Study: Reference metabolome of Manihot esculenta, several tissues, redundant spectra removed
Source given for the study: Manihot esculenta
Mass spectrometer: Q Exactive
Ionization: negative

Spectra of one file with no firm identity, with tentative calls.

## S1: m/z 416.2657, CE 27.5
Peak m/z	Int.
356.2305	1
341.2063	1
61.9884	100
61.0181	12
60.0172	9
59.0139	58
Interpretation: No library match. Candidate ion formulas, none certain: C21H38NO7- (score 0.60, explains 67%). Small ions: 59.0139 C2H3O2-.

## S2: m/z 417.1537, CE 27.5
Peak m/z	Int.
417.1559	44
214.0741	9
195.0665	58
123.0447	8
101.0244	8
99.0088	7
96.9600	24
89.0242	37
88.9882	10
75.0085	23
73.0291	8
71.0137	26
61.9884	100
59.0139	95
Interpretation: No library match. Formula: undetermined. Small ions: 123.0447 C7H7O2-, 101.0244 C4H5O3-, 99.0088 C4H3O3-, 89.0242 C3H5O3-, 75.0085 C2H3O3-, 73.0291 C3H5O2-, 71.0137 C3H3O2-, 59.0139 C2H3O2-. Possible markers: 89.0242 (lactate).

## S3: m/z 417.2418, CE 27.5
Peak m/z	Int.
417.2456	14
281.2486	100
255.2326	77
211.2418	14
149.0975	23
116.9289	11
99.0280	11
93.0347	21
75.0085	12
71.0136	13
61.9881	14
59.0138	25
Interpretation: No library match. Candidate ion formulas, none certain: C21H38O6P- (score 0.48, explains 74%). Small ions: 149.0975 C10H13O-, 93.0347 C6H5O-, 75.0085 C2H3O3-, 71.0136 C3H3O2-, 59.0138 C2H3O2-. Possible markers: 93.0347 (phenolate).

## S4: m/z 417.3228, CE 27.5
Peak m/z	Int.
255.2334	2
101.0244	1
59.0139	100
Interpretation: Ion formula probably C23H45O6-.
Peak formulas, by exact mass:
  59.0139: C2H3O2-

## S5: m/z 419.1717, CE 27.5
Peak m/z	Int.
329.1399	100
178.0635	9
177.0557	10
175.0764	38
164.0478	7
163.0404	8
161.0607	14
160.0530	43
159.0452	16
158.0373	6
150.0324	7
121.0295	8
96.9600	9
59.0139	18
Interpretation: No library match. Candidate ion formulas, none certain: C22H27O8- (score 0.58, explains 94%); C23H23N4O4- (score 0.26, explains 95%); C23H31O3S2- (score 0.13, explains 95%). If right, neutral C22H28O8, [M-H]-. If C22H27O8-: fragment formulas: 329.1399 C19H21O5-, 177.0557 C10H9O3-, 175.0764 C11H11O2-, 163.0404 C9H7O3-, 161.0607 C10H9O2-, 159.0452 C10H7O2-, 121.0295 C7H5O2-, 59.0139 C2H3O2-.

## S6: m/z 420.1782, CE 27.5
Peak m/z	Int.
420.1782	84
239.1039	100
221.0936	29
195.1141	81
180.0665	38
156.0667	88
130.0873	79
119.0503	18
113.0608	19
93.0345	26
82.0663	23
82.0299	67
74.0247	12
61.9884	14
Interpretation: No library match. Candidate ion formulas, none certain: C20H26N3O7- (score 0.13, explains 100%). Small ions: 156.0667 C7H10NO3-, 130.0873 C6H12NO2-, 113.0608 C6H9O2-, 93.0345 C6H5O-, 82.0663 C5H8N-, 82.0299 C4H4NO-, 74.0247 C2H4NO2-. Possible markers: 93.0345 (phenolate).

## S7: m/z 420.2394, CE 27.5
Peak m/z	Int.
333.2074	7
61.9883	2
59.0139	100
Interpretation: Likely formula C23H35NO6 ([M-H]-, ion C23H34NO6-).
Peak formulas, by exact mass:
  59.0139: C2H3O2-
  333.2074: C20H29O4- (loss of C3H5NO2)

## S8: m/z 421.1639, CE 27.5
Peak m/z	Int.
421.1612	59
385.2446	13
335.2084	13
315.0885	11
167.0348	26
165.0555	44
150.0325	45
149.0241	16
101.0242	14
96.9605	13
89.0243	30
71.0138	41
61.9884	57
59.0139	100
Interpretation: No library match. Candidate ion formulas, none certain: C17H29N2O8S- (score 0.09, explains 82%). Small ions: 101.0242 C4H5O3-, 89.0243 C3H5O3-, 71.0138 C3H3O2-, 59.0139 C2H3O2-. Possible markers: 89.0243 (lactate).

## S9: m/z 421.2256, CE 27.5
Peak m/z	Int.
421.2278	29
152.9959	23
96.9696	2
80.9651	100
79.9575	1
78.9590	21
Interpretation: [M-H]- of C20H38O7S; probably Docusate, CCCCC(CC)COC(=O)CC(C(=O)OCC(CC)CCCC)S(=O)(=O)O or a near isomer. Class: Fatty Acyls.
Peak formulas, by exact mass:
  80.9651: HO3S-
  421.2278: precursor
Candidates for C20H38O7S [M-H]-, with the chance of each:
  Docusate, CCCCC(CC)COC(=O)CC(C(=O)OCC(CC)CCCC)S(=O)(=O)O 43%
  1,4-dioctoxy-1,4-dioxobutane-2-sulfonic acid, CCCCCCCCOC(=O)CC(C(=O)OCCCCCCCC)S(=O)(=O)O 9%
  2,3-bis(2-ethylhexyl)-2-sulfobutanedioic acid, CCCCC(CC)CC(C(=O)O)C(CC(CC)CCCC)(C(=O)O)S(=O)(=O)O 7%
  CC(COC(=O)CC(C(=O)OCC(C)CC(C)(C)C)S(=O)(=O)O)CC(C)(C)C 7%
  2,3-bis(2-methylheptyl)-2-sulfobutanedioic acid, CCCCCC(C)CC(C(=O)O)C(CC(C)CCCCC)(C(=O)O)S(=O)(=O)O 4%
  not listed 30%

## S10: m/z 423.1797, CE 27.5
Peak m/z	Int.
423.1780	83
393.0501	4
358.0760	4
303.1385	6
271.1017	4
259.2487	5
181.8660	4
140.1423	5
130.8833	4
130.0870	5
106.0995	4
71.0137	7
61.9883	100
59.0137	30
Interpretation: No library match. Candidate ion formulas, none certain: C17H31N2O8S- (score 0.21, explains 58%). Small ions: 130.0870 C6H12NO2-, 71.0137 C3H3O2-, 59.0137 C2H3O2-.

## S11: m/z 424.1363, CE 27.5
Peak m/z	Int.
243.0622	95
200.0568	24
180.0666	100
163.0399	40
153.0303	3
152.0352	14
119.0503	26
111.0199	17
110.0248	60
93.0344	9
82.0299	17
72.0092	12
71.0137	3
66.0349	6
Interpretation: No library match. Candidate ion formulas, none certain: C18H22N3O9- (score 0.70, explains 96%). If right, neutral C18H23N3O9, [M-H]-. If C18H22N3O9-: fragment formulas: 243.0622 C9H11N2O6-, 200.0568 C8H10NO5-, 180.0666 C9H10NO3-, 163.0399 C9H7O3-, 152.0352 C7H6NO3-, 119.0503 C8H7O-, 111.0199 C4H3N2O2-, 110.0248 C5H4NO2-, 93.0344 C6H5O-, 82.0299 C4H4NO-, 72.0092 C2H2NO2-, 66.0349 C4H4N-.

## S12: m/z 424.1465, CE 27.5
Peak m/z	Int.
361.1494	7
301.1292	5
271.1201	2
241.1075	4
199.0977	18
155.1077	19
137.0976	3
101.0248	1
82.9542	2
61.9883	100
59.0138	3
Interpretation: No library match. Candidate ion formulas, none certain: C16H26NO12- (score 0.86, explains 91%); C17H30NO7S2- (score 0.13, explains 95%). If C16H26NO12-: fragments: 301.1292 C14H21O7-, 241.1075 C12H17O5-, 199.0977 C10H15O4-, 155.1077 C9H15O2-.

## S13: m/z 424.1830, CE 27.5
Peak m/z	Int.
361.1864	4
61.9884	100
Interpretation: Composition C17H30NO11-; not identified further.

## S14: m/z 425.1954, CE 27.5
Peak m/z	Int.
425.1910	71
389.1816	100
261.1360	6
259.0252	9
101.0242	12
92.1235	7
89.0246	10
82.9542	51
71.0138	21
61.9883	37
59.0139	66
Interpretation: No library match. Formula: undetermined. Small ions: 101.0242 C4H5O3-, 89.0246 C3H5O3-, 71.0138 C3H3O2-, 59.0139 C2H3O2-.

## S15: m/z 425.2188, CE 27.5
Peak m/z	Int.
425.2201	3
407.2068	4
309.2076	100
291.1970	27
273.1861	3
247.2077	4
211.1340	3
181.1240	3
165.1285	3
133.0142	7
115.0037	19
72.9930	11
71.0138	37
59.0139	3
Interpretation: Likely formula C22H34O8 ([M-H]-, ion C22H33O8-).
Peak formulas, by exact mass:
  71.0138: C3H3O2-
  72.9930: C2HO3-
  115.0037: C4H3O4-
  133.0142: C4H5O5-
  291.1970: C18H27O3-
  309.2076: C18H29O4-
  407.2068: C22H31O7- (loss of H2O)
  425.2201: precursor

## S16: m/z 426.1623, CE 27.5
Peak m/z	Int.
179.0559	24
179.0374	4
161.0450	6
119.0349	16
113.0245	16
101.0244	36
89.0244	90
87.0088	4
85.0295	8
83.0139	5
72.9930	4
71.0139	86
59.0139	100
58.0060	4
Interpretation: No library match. Candidate ion formulas, none certain: C16H28NO12- (score 0.76, explains 98%). If C16H28NO12-: fragment formulas: 179.0559 C6H11O6-, 161.0450 C6H9O5-, 119.0349 C4H7O4-, 113.0245 C5H5O3-, 101.0244 C4H5O3-, 89.0244 C3H5O3-, 87.0088 C3H3O3-, 85.0295 C4H5O2-, 83.0139 C4H3O2-, 71.0139 C3H3O2-, 59.0139 C2H3O2-.

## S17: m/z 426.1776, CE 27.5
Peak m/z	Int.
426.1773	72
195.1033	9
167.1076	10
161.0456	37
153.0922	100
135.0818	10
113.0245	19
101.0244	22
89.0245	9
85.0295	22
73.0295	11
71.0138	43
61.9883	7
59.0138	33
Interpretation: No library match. Candidate ion formulas, none certain: C20H28NO9- (score 0.61, explains 89%). If right, neutral C20H29NO9, [M-H]-. If C20H28NO9-: peaks explained: 195.1033 C11H15O3-, 167.1076 C10H15O2-, 161.0456 C6H9O5-, 153.0922 C9H13O2-, 135.0818 C9H11O-, 113.0245 C5H5O3-, 101.0244 C4H5O3-, 89.0245 C3H5O3-, 85.0295 C4H5O2-, 73.0295 C3H5O2-, 71.0138 C3H3O2-, 59.0138 C2H3O2-.

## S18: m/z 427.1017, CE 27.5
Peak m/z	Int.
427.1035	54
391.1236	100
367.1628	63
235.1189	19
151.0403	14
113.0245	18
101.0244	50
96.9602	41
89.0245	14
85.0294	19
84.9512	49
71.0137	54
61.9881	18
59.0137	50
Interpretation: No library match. Formula: undetermined. Mass differences fit HCl to 391.1236. Small ions: 113.0245 C5H5O3-, 101.0244 C4H5O3-, 89.0245 C3H5O3-, 85.0294 C4H5O2-, 71.0137 C3H3O2-, 59.0137 C2H3O2-. Possible markers: 113.0245 (hexuronic acid or hexose fragment).

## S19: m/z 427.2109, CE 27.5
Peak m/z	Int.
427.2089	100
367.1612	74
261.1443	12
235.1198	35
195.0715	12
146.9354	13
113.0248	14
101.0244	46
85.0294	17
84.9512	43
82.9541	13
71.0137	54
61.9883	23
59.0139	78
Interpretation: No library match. Formula: undetermined. Small ions: 113.0248 C5H5O3-, 101.0244 C4H5O3-, 85.0294 C4H5O2-, 71.0137 C3H3O2-, 59.0139 C2H3O2-. Possible markers: 113.0248 (hexuronic acid or hexose fragment).

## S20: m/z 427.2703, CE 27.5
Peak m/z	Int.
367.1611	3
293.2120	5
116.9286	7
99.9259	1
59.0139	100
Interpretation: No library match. Candidate ion formulas, none certain: C23H39O7- (score 0.73, explains 70%). If right, neutral C23H40O7, [M-H]-. If C23H39O7-: fragments: 293.2120 C18H29O3-, 59.0139 C2H3O2-.

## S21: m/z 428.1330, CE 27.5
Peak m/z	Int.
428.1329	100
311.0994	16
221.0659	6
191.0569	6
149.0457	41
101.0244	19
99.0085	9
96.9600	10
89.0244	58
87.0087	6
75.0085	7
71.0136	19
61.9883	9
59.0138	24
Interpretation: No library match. Formula: undetermined. Small ions: 101.0244 C4H5O3-, 99.0085 C4H3O3-, 89.0244 C3H5O3-, 87.0087 C3H3O3-, 75.0085 C2H3O3-, 71.0136 C3H3O2-, 59.0138 C2H3O2-. Possible markers: 89.0244 (lactate).

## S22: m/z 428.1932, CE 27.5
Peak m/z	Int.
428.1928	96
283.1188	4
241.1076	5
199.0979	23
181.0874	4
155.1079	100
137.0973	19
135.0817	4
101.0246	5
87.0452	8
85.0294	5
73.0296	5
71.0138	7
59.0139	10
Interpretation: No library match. Candidate ion formulas, none certain: C20H30NO9- (score 0.63, explains 98%). If right, neutral C20H31NO9, [M-H]-. If C20H30NO9-: fragments: 241.1076 C12H17O5-, 199.0979 C10H15O4-, 181.0874 C10H13O3-, 155.1079 C9H15O2-, 137.0973 C9H13O-, 101.0246 C4H5O3-, 87.0452 C4H7O2-, 85.0294 C4H5O2-, 73.0296 C3H5O2-, 71.0138 C3H3O2-, 59.0139 C2H3O2-.

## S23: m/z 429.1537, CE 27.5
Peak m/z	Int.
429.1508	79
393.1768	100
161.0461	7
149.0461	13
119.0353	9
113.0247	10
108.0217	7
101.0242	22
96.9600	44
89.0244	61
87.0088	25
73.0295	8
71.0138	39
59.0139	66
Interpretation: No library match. Formula: undetermined. Mass differences fit HCl to 393.1768. Small ions: 113.0247 C5H5O3-, 101.0242 C4H5O3-, 89.0244 C3H5O3-, 87.0088 C3H3O3-, 73.0295 C3H5O2-, 71.0138 C3H3O2-, 59.0139 C2H3O2-. Possible markers: 89.0244 (lactate).

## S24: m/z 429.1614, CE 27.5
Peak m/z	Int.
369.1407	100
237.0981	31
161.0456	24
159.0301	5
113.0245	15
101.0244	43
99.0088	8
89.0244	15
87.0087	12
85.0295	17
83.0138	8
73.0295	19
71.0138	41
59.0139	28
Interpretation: Likely formula C14H26O11 ([M+CH3COO]-, ion C16H29O13-).
Peak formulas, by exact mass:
  59.0139: C2H3O2-
  71.0138: C3H3O2-
  73.0295: C3H5O2-
  83.0138: C4H3O2-
  85.0295: C4H5O2-
  87.0087: C3H3O3-
  89.0244: C3H5O3-
  99.0088: C4H3O3-
  101.0244: C4H5O3-
  113.0245: C5H5O3-
  159.0301: C6H7O5-
  161.0456: C6H9O5-
  237.0981: C9H17O7-
  369.1407: C14H25O11- (loss of C2H4O2)

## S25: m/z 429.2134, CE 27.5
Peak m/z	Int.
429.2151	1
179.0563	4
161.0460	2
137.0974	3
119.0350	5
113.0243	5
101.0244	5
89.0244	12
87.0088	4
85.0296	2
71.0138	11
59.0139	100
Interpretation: Likely formula C21H34O9 ([M-H]-, ion C21H33O9-).
Peak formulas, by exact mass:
  59.0139: C2H3O2-
  71.0138: C3H3O2-
  89.0244: C3H5O3-
  101.0244: C4H5O3-
  113.0243: C5H5O3-
  119.0350: C4H7O4-
  429.2151: precursor

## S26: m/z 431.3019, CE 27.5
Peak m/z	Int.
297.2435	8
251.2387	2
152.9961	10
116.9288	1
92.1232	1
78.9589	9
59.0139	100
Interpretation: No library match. Candidate ion formulas, none certain: C23H43O7- (score 0.53, explains 57%). If C23H43O7-: peaks explained: 297.2435 C18H33O3-, 59.0139 C2H3O2-.

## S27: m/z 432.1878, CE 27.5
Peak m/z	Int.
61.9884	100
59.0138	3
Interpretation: Ion formula probably C19H30NO10-.

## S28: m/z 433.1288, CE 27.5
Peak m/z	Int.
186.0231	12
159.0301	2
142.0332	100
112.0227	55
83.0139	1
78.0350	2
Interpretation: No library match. Candidate ion formulas, none certain: C17H25N2O9S- (score 0.61, explains 100%). If right, neutral C17H26N2O9S, [M-H]-. If C17H25N2O9S-: fragments: 186.0231 C7H8NO3S-, 142.0332 C6H8NOS-, 112.0227 C5H6NS-.

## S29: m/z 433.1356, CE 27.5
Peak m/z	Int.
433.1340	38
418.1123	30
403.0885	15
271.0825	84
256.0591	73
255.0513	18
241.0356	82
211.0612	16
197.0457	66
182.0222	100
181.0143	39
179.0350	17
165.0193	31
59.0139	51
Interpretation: Likely formula C18H26O12 ([M-H]-, ion C18H25O12-).
Peak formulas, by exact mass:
  59.0139: C2H3O2-
  165.0193: C8H5O4-
  179.0350: C9H7O4-
  181.0143: C8H5O5-
  182.0222: C8H6O5-•
  197.0457: C9H9O5-
  211.0612: C10H11O5-
  241.0356: C10H9O7-
  255.0513: C11H11O7-
  256.0591: C11H12O7-•
  271.0825: C12H15O7-
  403.0885: C16H19O12- (loss of C2H6)
  418.1123: C17H22O12-•
  433.1340: precursor
